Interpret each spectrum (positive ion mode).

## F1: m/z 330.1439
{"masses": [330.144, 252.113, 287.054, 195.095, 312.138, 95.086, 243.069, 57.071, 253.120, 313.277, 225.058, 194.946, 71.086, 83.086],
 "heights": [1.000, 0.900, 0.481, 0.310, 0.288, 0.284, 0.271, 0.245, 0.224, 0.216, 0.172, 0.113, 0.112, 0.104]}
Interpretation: Small ions: 95.086 C7H11+, 83.086 C6H11+, 71.086 C5H11+, 57.071 C4H9+. RT 58 s.

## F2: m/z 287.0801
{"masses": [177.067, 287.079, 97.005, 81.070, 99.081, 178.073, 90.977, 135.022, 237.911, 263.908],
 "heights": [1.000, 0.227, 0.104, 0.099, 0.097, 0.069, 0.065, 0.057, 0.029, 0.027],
 "annotation": ["C7H14O3P+ (*CC1(CC)COP(C)(=O)OC1)", "precursor", "CH6O3P+", "C6H9+", "C6H11O+", "", "", "", "", ""]}
Interpretation: [M+H]+ of C9H20O6P2, probably CCC1(COP(C)(=O)OC)COP(C)(=O)OC1. Likely class: Organooxygen compounds. Confidence 0.77. RT 108 s.
Structure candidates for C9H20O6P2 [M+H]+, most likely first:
- CCC1(COP(C)(=O)OC)COP(C)(=O)OC1: 77%
- something else: 23%

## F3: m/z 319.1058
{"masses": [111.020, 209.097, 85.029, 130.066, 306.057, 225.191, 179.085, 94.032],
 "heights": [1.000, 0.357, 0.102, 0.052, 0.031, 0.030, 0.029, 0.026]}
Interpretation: Candidate ion formulas, none certain: C12H20N2O6P+ 0.11. Small ions: 85.029 C4H5O2+. RT 122 s.

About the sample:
Source: Homo sapiens
Acquired on: Q Exactive
Preparation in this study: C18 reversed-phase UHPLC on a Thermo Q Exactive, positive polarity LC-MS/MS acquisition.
Method: C18 RP-UHPLC, positive mode, Q Exactive
Material: blood plasma
Data set: ONR HumanStudy
Repository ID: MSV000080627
